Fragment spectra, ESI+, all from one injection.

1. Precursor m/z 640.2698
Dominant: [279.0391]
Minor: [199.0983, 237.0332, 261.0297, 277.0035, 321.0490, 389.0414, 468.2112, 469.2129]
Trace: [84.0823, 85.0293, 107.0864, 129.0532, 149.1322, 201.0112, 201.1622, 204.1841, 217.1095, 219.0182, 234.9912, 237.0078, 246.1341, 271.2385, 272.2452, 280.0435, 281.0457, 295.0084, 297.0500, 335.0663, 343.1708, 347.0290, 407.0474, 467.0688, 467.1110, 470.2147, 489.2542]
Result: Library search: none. Formula: undetermined. Small ions: 149.1322 C11H17+, 107.0864 C8H11+, 85.0293 C4H5O2+. RT 5.2 min.

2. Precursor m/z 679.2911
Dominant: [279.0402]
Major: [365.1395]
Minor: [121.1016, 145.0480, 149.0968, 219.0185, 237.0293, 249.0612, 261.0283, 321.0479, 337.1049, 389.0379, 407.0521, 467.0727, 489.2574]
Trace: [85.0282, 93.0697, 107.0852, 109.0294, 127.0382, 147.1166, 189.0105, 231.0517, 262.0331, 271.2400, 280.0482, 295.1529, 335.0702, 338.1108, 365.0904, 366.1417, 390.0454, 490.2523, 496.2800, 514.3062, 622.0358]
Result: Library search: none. Formula: undetermined. Small ions: 149.0968 C10H13O+, 121.1016 C9H13+, 109.0294 C6H5O2+, 107.0852 C8H11+, 93.0697 C7H9+. RT 6.0 min.

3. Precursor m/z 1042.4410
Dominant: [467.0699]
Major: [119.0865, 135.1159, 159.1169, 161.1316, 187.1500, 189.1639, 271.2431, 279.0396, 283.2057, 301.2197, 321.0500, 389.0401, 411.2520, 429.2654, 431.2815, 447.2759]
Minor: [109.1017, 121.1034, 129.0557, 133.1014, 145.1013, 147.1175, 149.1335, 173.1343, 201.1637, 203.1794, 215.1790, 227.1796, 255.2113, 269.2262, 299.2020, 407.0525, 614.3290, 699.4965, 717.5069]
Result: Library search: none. Formula: undetermined. Small ions: 159.1169 C12H15+, 149.1335 C11H17+, 147.1175 C11H15+, 145.1013 C11H13+, 133.1014 C10H13+, 119.0865 C9H11+, 109.1017 C8H13+. RT 5.6 min.

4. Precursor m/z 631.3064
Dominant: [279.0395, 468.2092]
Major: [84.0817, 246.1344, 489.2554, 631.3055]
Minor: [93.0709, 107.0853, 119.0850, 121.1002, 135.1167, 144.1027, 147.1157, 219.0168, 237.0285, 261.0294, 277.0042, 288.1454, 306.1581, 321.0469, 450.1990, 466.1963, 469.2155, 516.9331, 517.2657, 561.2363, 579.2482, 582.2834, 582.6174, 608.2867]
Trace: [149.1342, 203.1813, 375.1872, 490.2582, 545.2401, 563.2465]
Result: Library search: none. Formula: undetermined. Small ions: 144.1027 C7H14NO2+, 135.1167 C10H15+, 119.0850 C9H11+, 107.0853 C8H11+, 93.0709 C7H9+, 84.0817 C5H10N+. Often a marker: 84.0817 (lysine or pipecolate immonium); isomers are possible. RT 5.2 min.

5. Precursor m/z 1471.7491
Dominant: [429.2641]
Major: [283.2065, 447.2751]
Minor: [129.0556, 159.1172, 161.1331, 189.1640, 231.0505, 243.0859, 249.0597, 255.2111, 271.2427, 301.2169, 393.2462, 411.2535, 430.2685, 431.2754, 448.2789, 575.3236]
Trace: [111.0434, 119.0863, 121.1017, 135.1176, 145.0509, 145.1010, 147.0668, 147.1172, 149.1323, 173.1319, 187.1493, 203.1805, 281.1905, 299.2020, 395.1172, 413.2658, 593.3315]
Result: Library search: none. Formula: undetermined. Small ions: 161.1331 C12H17+, 159.1172 C12H15+, 149.1323 C11H17+, 147.1172 C11H15+, 145.1010 C11H13+, 135.1176 C10H15+, 129.0556 C6H9O3+, 119.0863 C9H11+. RT 5.9 min.

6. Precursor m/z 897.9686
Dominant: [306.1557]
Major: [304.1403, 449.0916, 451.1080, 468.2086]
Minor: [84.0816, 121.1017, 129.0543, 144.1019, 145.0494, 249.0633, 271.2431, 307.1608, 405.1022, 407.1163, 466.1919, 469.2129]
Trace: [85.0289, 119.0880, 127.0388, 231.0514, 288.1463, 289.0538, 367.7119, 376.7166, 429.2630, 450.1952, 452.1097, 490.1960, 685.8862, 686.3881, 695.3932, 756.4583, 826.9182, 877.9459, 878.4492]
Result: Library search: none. Formula: undetermined. Small ions: 121.1017 C9H13+, 85.0289 C4H5O2+, 84.0816 C5H10N+. Often a marker: 84.0816 (lysine or pipecolate immonium); isomers are possible. RT 5.5 min.

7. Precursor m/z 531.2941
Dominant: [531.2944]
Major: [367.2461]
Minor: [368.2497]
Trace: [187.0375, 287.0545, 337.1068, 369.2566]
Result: Ion C28H44NaO8+, likely [M+Na]+ of C28H44O8; structure open. Another ion of the same compound would help confirm this. (p = 0.76). RT 6.2 min.

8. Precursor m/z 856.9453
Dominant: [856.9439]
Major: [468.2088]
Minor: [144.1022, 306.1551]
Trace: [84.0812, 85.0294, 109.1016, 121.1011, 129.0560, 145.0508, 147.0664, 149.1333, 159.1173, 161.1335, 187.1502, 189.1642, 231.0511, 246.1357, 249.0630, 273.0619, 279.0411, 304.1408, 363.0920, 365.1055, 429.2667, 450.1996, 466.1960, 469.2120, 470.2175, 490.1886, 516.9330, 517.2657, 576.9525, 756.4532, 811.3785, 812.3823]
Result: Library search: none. Formula: undetermined. Small ions: 161.1335 C12H17+, 159.1173 C12H15+, 149.1333 C11H17+, 144.1022 C7H14NO2+, 121.1011 C9H13+, 109.1016 C8H13+, 85.0294 C4H5O2+, 84.0812 C5H10N+. Often a marker: 84.0812 (lysine or pipecolate immonium); isomers are possible. RT 5.4 min.

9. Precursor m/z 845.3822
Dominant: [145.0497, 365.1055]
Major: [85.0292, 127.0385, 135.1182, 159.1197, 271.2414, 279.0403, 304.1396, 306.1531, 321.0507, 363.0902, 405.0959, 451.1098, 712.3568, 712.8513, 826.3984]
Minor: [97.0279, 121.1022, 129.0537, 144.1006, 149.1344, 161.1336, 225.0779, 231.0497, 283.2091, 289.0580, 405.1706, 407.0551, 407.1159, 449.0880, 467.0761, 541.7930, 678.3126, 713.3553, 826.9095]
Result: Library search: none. Formula: undetermined. Small ions: 121.1022 C9H13+, 85.0292 C4H5O2+. RT 5.6 min.

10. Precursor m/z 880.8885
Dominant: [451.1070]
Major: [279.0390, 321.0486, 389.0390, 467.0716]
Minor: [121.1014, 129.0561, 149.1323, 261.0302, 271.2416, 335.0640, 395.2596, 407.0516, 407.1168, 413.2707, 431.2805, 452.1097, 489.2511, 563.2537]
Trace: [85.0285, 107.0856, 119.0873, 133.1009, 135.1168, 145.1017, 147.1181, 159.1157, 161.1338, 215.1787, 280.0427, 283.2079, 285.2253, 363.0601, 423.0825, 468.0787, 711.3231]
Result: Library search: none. Formula: undetermined. Small ions: 149.1323 C11H17+, 145.1017 C11H13+, 135.1168 C10H15+, 133.1009 C10H13+, 121.1014 C9H13+, 107.0856 C8H11+, 85.0285 C4H5O2+. RT 6.0 min.

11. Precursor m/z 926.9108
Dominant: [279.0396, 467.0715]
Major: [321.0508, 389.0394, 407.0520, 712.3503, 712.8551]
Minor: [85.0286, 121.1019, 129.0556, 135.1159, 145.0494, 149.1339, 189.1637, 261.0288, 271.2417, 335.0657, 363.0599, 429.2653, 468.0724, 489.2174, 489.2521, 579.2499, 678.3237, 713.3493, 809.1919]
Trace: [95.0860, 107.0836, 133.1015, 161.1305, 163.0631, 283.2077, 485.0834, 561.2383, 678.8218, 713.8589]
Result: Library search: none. Formula: undetermined. Small ions: 133.1015 C10H13+, 129.0556 C6H9O3+, 121.1019 C9H13+, 95.0860 C7H11+, 85.0286 C4H5O2+. RT 5.6 min.

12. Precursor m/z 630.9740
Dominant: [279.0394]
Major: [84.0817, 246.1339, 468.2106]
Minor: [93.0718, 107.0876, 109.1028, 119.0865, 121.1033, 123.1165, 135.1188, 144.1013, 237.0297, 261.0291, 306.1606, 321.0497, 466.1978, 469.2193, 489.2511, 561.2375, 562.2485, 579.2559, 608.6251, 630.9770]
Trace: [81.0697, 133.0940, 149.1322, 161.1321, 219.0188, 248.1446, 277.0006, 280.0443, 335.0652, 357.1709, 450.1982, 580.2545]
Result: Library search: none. Formula: undetermined. Small ions: 161.1321 C12H17+, 149.1322 C11H17+, 123.1165 C9H15+, 119.0865 C9H11+, 84.0817 C5H10N+, 81.0697 C6H9+. Often a marker: 84.0817 (lysine or pipecolate immonium); isomers are possible. RT 5.3 min.

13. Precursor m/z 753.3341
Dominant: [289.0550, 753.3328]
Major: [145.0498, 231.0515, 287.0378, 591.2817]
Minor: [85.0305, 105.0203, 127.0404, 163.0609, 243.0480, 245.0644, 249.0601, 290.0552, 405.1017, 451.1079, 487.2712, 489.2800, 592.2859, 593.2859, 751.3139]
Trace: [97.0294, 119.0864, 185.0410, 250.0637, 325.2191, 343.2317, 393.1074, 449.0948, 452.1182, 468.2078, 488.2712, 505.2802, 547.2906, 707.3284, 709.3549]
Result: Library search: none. Formula: undetermined. Losses from the precursor: C6H10O5 to 591.2817. Small ions: 97.0294 C5H5O2+. RT 5.4 min.

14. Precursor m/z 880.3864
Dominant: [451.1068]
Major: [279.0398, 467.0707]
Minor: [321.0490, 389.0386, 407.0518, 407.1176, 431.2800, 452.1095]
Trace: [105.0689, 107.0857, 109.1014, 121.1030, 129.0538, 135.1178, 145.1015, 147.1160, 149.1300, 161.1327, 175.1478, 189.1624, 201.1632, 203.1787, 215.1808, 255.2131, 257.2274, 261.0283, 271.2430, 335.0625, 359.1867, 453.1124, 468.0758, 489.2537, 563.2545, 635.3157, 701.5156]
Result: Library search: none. Formula: undetermined. Small ions: 161.1327 C12H17+, 135.1178 C10H15+. RT 5.9 min.

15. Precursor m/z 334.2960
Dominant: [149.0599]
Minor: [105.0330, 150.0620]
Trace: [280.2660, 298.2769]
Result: Ion formula probably C18H40NO4+. RT 5.6 min.

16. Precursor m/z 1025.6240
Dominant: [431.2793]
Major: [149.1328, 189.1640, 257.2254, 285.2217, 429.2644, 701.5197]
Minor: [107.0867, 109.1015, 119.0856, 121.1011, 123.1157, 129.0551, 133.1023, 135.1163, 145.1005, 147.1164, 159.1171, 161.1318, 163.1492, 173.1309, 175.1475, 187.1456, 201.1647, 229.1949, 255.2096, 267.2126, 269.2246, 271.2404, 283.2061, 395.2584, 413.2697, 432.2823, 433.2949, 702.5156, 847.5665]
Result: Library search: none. Formula: undetermined. Losses from the precursor: C12H20O10 to 701.5197. Small ions: 161.1318 C12H17+, 159.1171 C12H15+, 149.1328 C11H17+, 147.1164 C11H15+, 145.1005 C11H13+, 135.1163 C10H15+, 121.1011 C9H13+, 119.0856 C9H11+. RT 5.9 min.

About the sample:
Source given for the study: food metagenome
Acquired on: maXis
Preparation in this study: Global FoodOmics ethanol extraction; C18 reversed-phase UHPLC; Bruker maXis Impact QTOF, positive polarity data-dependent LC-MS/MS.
Run details: setting: food; material: blood orange peel; food type: Orange_peel; method: C18 RP-UHPLC, positive mode, Bruker maXis Impact; extract: ethanol
Data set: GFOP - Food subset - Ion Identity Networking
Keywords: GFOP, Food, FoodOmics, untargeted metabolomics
